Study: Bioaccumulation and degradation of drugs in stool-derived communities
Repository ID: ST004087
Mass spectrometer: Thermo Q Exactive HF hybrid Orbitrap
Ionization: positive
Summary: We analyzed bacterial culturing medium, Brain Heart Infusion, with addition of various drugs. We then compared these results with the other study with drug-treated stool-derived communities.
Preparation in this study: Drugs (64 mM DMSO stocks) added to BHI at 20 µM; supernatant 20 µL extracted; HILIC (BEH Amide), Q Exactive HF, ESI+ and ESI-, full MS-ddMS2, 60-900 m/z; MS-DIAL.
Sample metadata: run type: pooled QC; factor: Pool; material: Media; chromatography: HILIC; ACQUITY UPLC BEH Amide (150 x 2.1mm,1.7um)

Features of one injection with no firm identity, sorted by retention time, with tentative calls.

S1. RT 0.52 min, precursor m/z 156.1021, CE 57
1. 55.055;2 <C4H7+>
2. 55.935;3
3. 56.050;13 <C3H6N+>
4. 58.066;5 <C3H8N+>
5. 67.055;4 <C5H7+>
6. 69.034;2 <C4H5O+>
7. 69.070;1 <C5H9+>
8. 70.066;4 <C4H8N+>
9. 70.958;8
10. 72.938;17
11. 82.066;1 <C5H8N+>
12. 86.097;13 <C5H12N+>
13. 88.969;4
14. 90.948;7
15. 93.070;5 <C7H9+>
16. 95.049;3 <C6H7O+>
17. 95.086;4 <C7H11+>
18. 96.045;3 <C5H6NO+>
19. 96.081;3 <C6H10N+>
20. 97.029;4 <C5H5O2+>
21. 97.065;1 <C6H9O+>
22. 98.060;2 <C5H8NO+>
23. 110.060;3 <C6H8NO+>
24. 110.097;7 <C7H12N+>
25. 111.081;5 <C7H11O+>
26. 111.985;5
27. 113.964;1
28. 114.055;5 <C5H8NO2+>
29. 124.076;2 <C7H10NO+>
30. 128.107;1 <C7H14NO+>
31. 129.995;2
32. 132.959;8
33. 138.092;16 <C8H12NO+>
34. 139.076;11 <C8H11O2+>
35. 150.969;20
36. 156.102;100 <precursor>
Call: Tentative composition C8H14NO2+.

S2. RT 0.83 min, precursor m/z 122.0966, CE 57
1. 53.039;2 <C4H5+>
2. 65.039;1 <C5H5+>
3. 79.055;9 <C6H7+>
4. 81.070;2 <C6H9+>
5. 95.050;2
6. 106.065;3 <C7H8N+>
7. 107.073;3 <C7H9N+•>
8. 120.081;1
9. 122.097;100 <precursor>
Call: Tentatively 2,4,6-Trimethylpyridine, Cc1cc(C)nc(C)c1 (C8H11N, [M+H]+).
Possible structures for C8H11N [M+H]+ (probability): 2,4,6-Trimethylpyridine, Cc1cc(C)nc(C)c1 51%; 2,3,6-trimethylpyridine, Cc1ccc(C)c(C)n1 6%; other 43%

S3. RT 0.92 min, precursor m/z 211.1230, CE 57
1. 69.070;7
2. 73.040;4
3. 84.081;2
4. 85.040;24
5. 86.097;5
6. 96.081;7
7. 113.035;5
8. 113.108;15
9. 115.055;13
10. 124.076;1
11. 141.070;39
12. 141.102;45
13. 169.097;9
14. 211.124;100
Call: Composition C14H15N2+; not identified further.

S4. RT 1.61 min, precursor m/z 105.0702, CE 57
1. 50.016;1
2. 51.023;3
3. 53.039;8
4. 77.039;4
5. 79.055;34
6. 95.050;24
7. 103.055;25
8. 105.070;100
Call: Composition C8H9+; not identified further.

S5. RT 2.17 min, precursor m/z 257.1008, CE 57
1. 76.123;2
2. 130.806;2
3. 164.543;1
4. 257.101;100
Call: Composition C11H14N4NaO2+; not identified further. Another ion of the same compound would help confirm this.

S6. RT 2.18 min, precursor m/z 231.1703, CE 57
1. 55.055;19 <C4H7+>
2. 57.058;4
3. 72.081;100 <C4H10N+>
4. 86.097;79 <C5H12N+>
5. 118.065;3
6. 130.065;10
7. 132.102;4
8. 143.073;15
9. 144.081;4
10. 146.060;5
11. 154.065;3
12. 158.097;36
13. 168.081;8
14. 185.165;4 <C10H21N2O+>
15. 188.071;8
16. 214.087;11
17. 231.170;17 <precursor>
Call: Ion C11H23N2O3+, likely [M+H]+ of C11H22N2O3; structure open.
Possible structures for C11H22N2O3 [M+H]+ (probability): Valylleucine, CC(C)CC(NC(=O)C(N)C(C)C)C(=O)O 20%; ValylIsoleucine, CCC(C)C(NC(=O)C(N)C(C)C)C(=O)O 8%; 2-(5-aminopentanoylamino)-4-methylpentanoic acid, CC(C)CC(NC(=O)CCCCN)C(=O)O 5%; other 67%

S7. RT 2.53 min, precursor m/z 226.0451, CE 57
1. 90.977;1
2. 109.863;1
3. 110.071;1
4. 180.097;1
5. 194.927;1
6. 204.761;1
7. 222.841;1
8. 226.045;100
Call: Likely inorganic or metal-containing ion.

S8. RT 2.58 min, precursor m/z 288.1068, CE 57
1. 56.050;1 <C3H6N+>
2. 70.066;2 <C4H8N+>
3. 70.070;1
4. 72.024;1
5. 72.028;1
6. 72.081;2 <C4H10N+>
7. 84.045;1 <C4H6NO+>
8. 84.081;4 <C5H10N+>
9. 86.097;1 <C5H12N+>
10. 90.056;1 <C3H8NO2+>
11. 104.856;1
12. 116.071;1 <C5H10NO2+>
13. 126.055;1 <C6H8NO2+>
14. 126.091;1 <C7H12NO+>
15. 151.130;1
16. 271.082;3
17. 271.112;1
18. 288.107;100 <precursor>
Call: Ion C11H15N5NaO3+, likely [M+Na]+ of C11H15N5O3; structure open. Class: Carboxylic acids and derivatives. Another ion of the same compound would help confirm this.

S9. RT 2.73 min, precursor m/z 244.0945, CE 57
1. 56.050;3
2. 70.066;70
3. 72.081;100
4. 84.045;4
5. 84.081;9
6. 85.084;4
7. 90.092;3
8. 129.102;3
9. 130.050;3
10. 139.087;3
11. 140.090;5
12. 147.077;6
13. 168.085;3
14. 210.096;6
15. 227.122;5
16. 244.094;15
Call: Tentative composition C10H10N7O+. Possibly formed in the source.

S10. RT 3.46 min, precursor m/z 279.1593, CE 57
1. 57.071;11 <C4H9+>
2. 65.039;20 <C5H5+>
3. 149.023;100 <C8H5O3+>
4. 249.980;12
5. 251.063;11
Call: [M+H]+ of C16H22O4; a weak lead is O=C1CCC2(CC1)OOC1(O2)C2CC3CC(C2)CC1C3 or something close to it.
Possible structures for C16H22O4 [M+H]+ (probability): O=C1CCC2(CC1)OOC1(O2)C2CC3CC(C2)CC1C3 35%; Dibutyl phthalate, CCCCOC(=O)c1ccccc1C(=O)OCCCC 30%; Diisobutyl phthalate, CC(C)COC(=O)c1ccccc1C(=O)OCC(C)C 11%; other 24%

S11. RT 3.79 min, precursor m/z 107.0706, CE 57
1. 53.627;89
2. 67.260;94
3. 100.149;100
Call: Tentative composition C4H11O3+. Possibly formed in the source. Some main peaks are unassigned, so the spectrum may be mixed.
